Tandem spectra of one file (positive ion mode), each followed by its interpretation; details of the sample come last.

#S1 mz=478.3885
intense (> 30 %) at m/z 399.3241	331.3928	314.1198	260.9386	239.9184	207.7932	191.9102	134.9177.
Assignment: Tentative composition C29H52NO4+. Elutes at 3954 s.

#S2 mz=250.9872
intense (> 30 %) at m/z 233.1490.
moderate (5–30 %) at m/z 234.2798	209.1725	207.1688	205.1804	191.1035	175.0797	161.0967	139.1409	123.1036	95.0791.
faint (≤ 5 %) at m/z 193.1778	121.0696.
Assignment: Likely inorganic or metal-containing ion. This scan alone may not settle the call. Elutes at 3970 s.

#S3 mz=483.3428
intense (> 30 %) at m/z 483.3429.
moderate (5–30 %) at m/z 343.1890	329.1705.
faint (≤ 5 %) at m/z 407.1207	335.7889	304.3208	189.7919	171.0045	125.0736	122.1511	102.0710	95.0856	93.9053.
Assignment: Tentative composition C29H48NaO4+. Elutes at 3978 s.
Peak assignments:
- m/z 95.0856 C7H11+
- m/z 329.1705 C18H26NaO4+
- m/z 343.1890 C19H28NaO4+
- m/z 483.3429 precursor
Ranked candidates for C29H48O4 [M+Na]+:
- 1-O-decyl 2-O-undecyl benzene-1,2-dicarboxylate, CCCCCCCCCCCOC(=O)c1ccccc1C(=O)OCCCCCCCCCC (16%)
- 1-O-decyl 2-O-(9-methyldecyl) benzene-1,2-dicarboxylate, CCCCCCCCCCOC(=O)c1ccccc1C(=O)OCCCCCCCCC(C)C (6%)
- 2-O-(8-methylnonyl) 1-O-undecyl benzene-1,2-dicarboxylate, CCCCCCCCCCCOC(=O)c1ccccc1C(=O)OCCCCCCCC(C)C (4%)
- CC(C)CCCCCCCCOC(=O)c1ccccc1C(=O)OCCCCCCCC(C)C (3%)
- none of these (71%)

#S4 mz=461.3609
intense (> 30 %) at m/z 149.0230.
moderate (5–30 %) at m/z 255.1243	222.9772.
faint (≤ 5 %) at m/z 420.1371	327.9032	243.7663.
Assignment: Likely formula C29H48O4 ([M+H]+, ion C29H49O4+). Likely class: Benzene and substituted derivatives. Elutes at 3993 s.
Peak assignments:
- m/z 149.0230 C8H5O3+
Ranked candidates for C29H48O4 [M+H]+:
- 1-O-decyl 2-O-undecyl benzene-1,2-dicarboxylate, CCCCCCCCCCCOC(=O)c1ccccc1C(=O)OCCCCCCCCCC (13%)
- 2-henicosoxycarbonylbenzoic acid, CCCCCCCCCCCCCCCCCCCCCOC(=O)c1ccccc1C(=O)O (7%)
- none of these (80%)

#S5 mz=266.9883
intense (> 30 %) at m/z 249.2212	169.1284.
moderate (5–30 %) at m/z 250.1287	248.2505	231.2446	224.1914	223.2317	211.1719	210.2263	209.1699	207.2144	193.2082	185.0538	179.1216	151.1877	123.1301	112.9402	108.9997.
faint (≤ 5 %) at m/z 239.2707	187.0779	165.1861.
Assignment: Likely inorganic or metal-containing ion. This scan alone may not settle the call. Elutes at 4010 s.

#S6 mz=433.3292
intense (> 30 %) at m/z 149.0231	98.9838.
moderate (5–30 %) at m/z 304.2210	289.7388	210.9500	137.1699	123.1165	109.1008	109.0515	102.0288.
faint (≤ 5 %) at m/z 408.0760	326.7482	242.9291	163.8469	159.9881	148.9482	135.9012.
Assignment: Tentative composition C27H45O4+. Elutes at 4013 s.

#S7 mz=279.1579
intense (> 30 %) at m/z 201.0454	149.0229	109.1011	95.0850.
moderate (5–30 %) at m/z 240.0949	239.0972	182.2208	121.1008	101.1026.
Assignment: Likely formula C16H22O4 ([M+H]+, ion C16H23O4+). Likely class: Benzene and substituted derivatives. Elutes at 4019 s.
Peak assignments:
- m/z 95.0850 C7H11+
- m/z 109.1011 C8H13+
- m/z 121.1008 C9H13+
- m/z 149.0229 C8H5O3+
Ranked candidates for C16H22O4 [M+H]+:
- Dibutyl phthalate, CCCCOC(=O)c1ccccc1C(=O)OCCCC (34%)
- none of these (66%)

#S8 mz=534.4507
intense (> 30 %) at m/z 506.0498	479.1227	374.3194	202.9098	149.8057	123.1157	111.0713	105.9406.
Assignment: Tentative composition C33H60NO4+. Elutes at 4027 s.

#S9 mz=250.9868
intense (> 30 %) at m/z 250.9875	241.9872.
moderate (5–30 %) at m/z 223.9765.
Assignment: Likely inorganic or metal-containing ion. Elutes at 4037 s.

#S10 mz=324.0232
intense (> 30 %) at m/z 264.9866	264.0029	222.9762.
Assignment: Mass differences fit C2H4O2 to 264.0029. Tentative formulas, best first: C11H12NNaO7P+ 0.28; C6H16NO10P2+ 0.12. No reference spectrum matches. Elutes at 4040 s.

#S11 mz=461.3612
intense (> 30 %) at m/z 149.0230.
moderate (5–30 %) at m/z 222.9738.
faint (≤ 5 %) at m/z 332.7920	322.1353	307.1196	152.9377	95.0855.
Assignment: Tentative composition C29H49O4+. Likely class: Benzene and substituted derivatives. Elutes at 4055 s.
Peak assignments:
- m/z 95.0855 C7H11+
- m/z 149.0230 C8H5O3+
Ranked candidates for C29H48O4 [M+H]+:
- 1-O-decyl 2-O-undecyl benzene-1,2-dicarboxylate, CCCCCCCCCCCOC(=O)c1ccccc1C(=O)OCCCCCCCCCC (20%)
- 1-O-decyl 2-O-(9-methyldecyl) benzene-1,2-dicarboxylate, CCCCCCCCCCOC(=O)c1ccccc1C(=O)OCCCCCCCCC(C)C (6%)
- 1-O-hexadecyl 2-O-(3-methylbutyl) benzene-1,2-dicarboxylate, CCCCCCCCCCCCCCCCOC(=O)c1ccccc1C(=O)OCCC(C)C (5%)
- CCCCCCCCCCCCCCOC(=O)c1ccccc1C(=O)OC(C)CCC(C)C (4%)
- 2-O-(8-methylnonyl) 1-O-undecyl benzene-1,2-dicarboxylate, CCCCCCCCCCCOC(=O)c1ccccc1C(=O)OCCCCCCCC(C)C (4%)
- none of these (61%)

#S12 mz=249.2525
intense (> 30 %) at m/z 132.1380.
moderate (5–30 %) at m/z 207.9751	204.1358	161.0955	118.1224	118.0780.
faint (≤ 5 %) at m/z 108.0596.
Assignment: Low-mass fragments fit 132.1380 C7H18NO+, 118.1224 C6H16NO+. No formula scored well. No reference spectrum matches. Elutes at 4066 s.

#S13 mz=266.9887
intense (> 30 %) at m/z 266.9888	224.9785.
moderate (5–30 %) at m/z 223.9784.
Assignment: Likely inorganic or metal-containing ion. Elutes at 4071 s.

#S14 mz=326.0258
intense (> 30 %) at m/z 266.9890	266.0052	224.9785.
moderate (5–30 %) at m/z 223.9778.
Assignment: Mass differences fit C2H4O2 to 266.0052. Tentative formulas, best first: C14H7F3NO5+ 0.30. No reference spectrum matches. Elutes at 4074 s.

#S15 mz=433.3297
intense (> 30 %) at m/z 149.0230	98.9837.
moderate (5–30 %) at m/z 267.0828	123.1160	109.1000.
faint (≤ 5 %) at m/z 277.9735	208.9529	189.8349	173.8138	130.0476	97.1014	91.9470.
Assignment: Tentative composition C27H45O4+. Elutes at 4075 s.

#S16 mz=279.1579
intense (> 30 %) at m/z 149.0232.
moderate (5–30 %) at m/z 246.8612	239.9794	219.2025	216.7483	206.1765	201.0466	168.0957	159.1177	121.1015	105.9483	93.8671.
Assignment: Likely formula C16H22O4 ([M+H]+, ion C16H23O4+). Elutes at 4081 s.

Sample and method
Species: Papio anubis
Mass spectrometer: LTQ Orbitrap Velos (Thermo Scientific)
Study design: Study of how moderate maternal nutrient restriction causing intrauterine growth restriction affects fetal baboon cardiac tissue. Lipidomics of fetal heart tissue was done, with fetuses from control-fed or 70% diet-restricted mothers.
Run details: material: fetal cardiac tissue
Dataset: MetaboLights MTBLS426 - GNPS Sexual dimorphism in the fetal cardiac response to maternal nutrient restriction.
Keywords: Papio anubis
Repository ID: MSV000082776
